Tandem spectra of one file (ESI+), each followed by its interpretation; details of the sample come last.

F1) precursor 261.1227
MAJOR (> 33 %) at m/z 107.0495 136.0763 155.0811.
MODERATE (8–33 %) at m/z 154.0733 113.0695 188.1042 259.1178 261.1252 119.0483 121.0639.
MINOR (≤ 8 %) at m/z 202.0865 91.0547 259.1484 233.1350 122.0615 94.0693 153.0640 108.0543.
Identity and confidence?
Likely cyclo(tyrosyl-prolyl), O=C1NC(Cc2ccc(O)cc2)C(=O)N2CCCC12 or a close isomer (C14H16N2O3, [M+H]+). Likely class: Carboxylic acids and derivatives. Confidence 0.86. RT 1.3 min.
Chance of each structure for C14H16N2O3 [M+H]+: cyclo(tyrosyl-prolyl), O=C1NC(Cc2ccc(O)cc2)C(=O)N2CCCC12 0.86 | none of these 0.14
Assigned peaks: m/z 91.0547 C7H7+ loss of C7H10N2O3 | m/z 107.0495 C7H7O+ loss of C7H10N2O2 | m/z 119.0483 C8H7O+ loss of C6H10N2O2 | m/z 136.0763 C8H10NO+ loss of C6H7NO2 | m/z 154.0733 C7H10N2O2+• | m/z 155.0811 C7H11N2O2+ loss of C7H6O | m/z 202.0865 C12H12NO2+ loss of C2H5NO

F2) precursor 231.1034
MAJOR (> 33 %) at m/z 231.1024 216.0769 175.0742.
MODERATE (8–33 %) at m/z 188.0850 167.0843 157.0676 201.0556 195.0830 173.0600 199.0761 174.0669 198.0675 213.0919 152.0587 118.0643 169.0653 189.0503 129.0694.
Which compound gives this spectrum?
Neutral losses: H2O to 213.0919, 2 H2O to 195.0830. RT 4.1 min.

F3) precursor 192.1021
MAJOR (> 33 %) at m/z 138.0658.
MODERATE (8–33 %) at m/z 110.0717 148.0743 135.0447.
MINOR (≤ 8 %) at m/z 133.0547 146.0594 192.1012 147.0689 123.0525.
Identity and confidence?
The ion is C11H14NO2+. A better scan would help confirm this. Much of the strong signal is not assigned to this ion. RT 1.3 min.

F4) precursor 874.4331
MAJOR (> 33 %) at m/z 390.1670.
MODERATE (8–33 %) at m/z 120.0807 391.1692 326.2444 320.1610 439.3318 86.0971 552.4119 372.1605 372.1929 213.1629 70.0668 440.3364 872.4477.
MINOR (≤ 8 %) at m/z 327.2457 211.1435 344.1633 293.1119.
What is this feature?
Low-mass fragments fit 120.0807 C8H10N+, 86.0971 C5H12N+. Often a marker: 120.0807 (phenylalanine immonium); isomers are possible. RT 5.1 min.

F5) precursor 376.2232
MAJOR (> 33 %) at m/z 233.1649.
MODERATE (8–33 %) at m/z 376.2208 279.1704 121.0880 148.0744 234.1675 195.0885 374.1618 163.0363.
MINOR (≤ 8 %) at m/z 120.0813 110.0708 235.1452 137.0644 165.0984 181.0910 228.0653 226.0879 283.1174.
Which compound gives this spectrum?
Low-mass fragments fit 120.0813 C8H10N+, 110.0708 C5H8N3+. RT 3.6 min.

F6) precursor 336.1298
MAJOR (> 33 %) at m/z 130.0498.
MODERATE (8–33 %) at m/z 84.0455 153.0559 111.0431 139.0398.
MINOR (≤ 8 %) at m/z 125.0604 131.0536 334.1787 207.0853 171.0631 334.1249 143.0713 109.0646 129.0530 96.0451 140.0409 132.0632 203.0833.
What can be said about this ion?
Low-mass fragments fit 139.0398 C7H7O3+, 130.0498 C5H8NO3+, 125.0604 C7H9O2+. RT 0.3 min.

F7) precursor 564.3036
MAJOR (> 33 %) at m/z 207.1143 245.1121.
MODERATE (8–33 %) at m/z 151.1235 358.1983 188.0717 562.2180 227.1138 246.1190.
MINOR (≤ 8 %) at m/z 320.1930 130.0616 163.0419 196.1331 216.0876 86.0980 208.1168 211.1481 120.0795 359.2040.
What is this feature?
Low-mass fragments fit 151.1235 C9H15N2+. RT 4.7 min.

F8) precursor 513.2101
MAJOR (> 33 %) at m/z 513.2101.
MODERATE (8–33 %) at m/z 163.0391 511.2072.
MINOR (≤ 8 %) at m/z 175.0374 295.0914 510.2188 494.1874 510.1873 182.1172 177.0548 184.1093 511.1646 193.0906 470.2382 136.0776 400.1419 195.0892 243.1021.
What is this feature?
Best ion formula, uncertain: C26H34NaO9+. A better scan would help confirm this. RT 4.4 min.

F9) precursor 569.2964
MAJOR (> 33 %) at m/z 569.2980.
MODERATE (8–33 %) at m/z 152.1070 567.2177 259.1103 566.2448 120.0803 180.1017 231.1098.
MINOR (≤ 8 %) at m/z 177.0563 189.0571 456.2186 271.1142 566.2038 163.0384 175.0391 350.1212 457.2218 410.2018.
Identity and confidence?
Low-mass fragments fit 152.1070 C9H14NO+, 120.0803 C8H10N+. Often a marker: 120.0803 (phenylalanine immonium); isomers are possible. RT 4.2 min.

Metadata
Source given for the study: food metagenome
MS platform: maXis
Preparation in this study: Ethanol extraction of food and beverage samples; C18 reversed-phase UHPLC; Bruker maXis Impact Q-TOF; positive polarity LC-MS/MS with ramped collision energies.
Extract: ethanol
Method: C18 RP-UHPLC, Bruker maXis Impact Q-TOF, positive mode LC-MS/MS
Material: food and beverage
Project: Global Foodomics dataset 3500
